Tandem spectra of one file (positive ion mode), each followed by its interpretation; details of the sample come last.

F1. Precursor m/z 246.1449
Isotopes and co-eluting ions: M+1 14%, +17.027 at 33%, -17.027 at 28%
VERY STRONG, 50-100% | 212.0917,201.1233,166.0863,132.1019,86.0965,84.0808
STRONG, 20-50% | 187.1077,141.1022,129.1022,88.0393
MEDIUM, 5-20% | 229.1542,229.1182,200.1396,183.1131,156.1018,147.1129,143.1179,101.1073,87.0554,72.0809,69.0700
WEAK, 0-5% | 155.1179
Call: Likely formula C10H19N3O4 ([M+H]+, ion C10H20N3O4+). Class: Carboxylic acids and derivatives. (p = 0.97). Observed at 2.6 min. Collision energy 30.
Ranked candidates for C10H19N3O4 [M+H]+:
Asn-Leu, CC(C)CC(NC(=O)C(N)CC(N)=O)C(=O)O: 0.12
Asparaginyl-Isoleucine, CCC(C)C(NC(=O)C(N)CC(N)=O)C(=O)O: 0.04
not listed: 0.84
Assigned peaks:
m/z 229.1182 C10H17N2O4+ loss of NH3
m/z 201.1233 C9H17N2O3+ loss of CH3NO
m/z 200.1396 C9H18N3O2+ loss of CH2O2
m/z 187.1077 C8H15N2O3+ loss of C2H5NO
m/z 183.1131 C9H15N2O2+ loss of CH5NO2
m/z 166.0863 C9H12NO2+ loss of CH8N2O2
m/z 156.1018 C8H14NO2+ loss of C2H6N2O2
m/z 155.1179 C8H15N2O+ loss of C2H5NO3
m/z 147.1129 C6H15N2O2+ loss of C4H5NO2
m/z 143.1179 C7H15N2O+
m/z 141.1022 C7H13N2O+
m/z 132.1019 C6H14NO2+
m/z 129.1022 C6H13N2O+
m/z 101.1073 C5H13N2+
m/z 88.0393 C3H6NO2+
m/z 87.0554 C3H7N2O+
m/z 86.0965 C5H12N+
m/z 84.0808 C5H10N+
m/z 72.0809 C4H10N+
m/z 69.0700 C5H9+

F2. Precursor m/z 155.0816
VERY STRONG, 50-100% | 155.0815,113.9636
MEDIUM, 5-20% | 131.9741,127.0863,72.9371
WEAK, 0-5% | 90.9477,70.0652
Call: The ion is C7H11N2O2+. May be an in-source fragment. Some main peaks are unassigned, so the spectrum may be mixed. The spectrum may be mixed. Observed at 2.6 min. Collision energy 30.

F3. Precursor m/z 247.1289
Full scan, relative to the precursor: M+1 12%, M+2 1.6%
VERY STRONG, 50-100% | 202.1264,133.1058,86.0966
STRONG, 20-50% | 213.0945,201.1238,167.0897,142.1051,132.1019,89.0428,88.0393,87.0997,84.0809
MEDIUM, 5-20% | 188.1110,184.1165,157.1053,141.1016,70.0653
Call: The ion is C10H19N2O5+. Observed at 2.6 min. Collision energy 30.

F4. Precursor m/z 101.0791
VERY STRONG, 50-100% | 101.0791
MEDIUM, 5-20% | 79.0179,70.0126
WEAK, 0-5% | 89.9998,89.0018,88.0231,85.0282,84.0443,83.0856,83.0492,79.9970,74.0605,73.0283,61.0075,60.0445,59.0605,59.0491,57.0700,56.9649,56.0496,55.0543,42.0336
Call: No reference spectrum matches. No formula scored well. The spectrum may be mixed. Observed at 2.6 min. Collision energy 30.

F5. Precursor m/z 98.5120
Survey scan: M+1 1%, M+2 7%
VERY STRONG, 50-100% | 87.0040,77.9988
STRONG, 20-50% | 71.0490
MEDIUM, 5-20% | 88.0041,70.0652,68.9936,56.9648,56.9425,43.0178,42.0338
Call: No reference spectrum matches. No formula scored well. Observed at 2.6 min. Collision energy 30.

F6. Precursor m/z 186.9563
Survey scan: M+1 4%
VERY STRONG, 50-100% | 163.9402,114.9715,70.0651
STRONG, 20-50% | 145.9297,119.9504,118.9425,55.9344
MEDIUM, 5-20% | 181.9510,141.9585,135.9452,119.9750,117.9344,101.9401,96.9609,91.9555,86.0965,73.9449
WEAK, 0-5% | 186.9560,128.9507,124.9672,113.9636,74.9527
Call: Likely inorganic or metal-containing ion. (p = 0.80). Observed at 2.6 min. Collision energy 30.

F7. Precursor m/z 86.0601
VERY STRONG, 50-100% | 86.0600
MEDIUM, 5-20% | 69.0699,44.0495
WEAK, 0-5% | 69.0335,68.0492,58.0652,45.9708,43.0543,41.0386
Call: Likely formula C4H7NO ([M+H]+, ion C4H8NO+). (p = 0.98) The spectrum may be mixed. Observed at 2.6 min. Collision energy 30.
Assigned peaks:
m/z 86.0600 precursor
m/z 69.0335 C4H5O+ loss of NH3
m/z 68.0492 C4H6N+ loss of H2O
m/z 58.0652 C3H8N+ loss of CO
m/z 44.0495 C2H6N+ loss of C2H2O
m/z 43.0543 C3H7+ loss of HNCO
m/z 41.0386 C3H5+ loss of CH3NO

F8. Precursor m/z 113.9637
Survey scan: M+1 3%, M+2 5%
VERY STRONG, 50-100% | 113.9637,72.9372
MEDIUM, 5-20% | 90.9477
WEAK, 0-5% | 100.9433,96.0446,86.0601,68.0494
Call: Likely iron adduct ion: FeC2H4NO+. (p = 0.97). Observed at 2.6 min. Collision energy 30.

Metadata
Organism or sample type: Lacticaseibacillus casei
Mass spectrometer: Thermo Orbitrap Exploris 120
Sample: method: positive ion mode, reversed phase; time: 2 hours; treatment: hydrogen peroxide oxidative stress; material: bacterial cells; dose: 1.5 mM; medium: MRS; genotype: wild type
Study: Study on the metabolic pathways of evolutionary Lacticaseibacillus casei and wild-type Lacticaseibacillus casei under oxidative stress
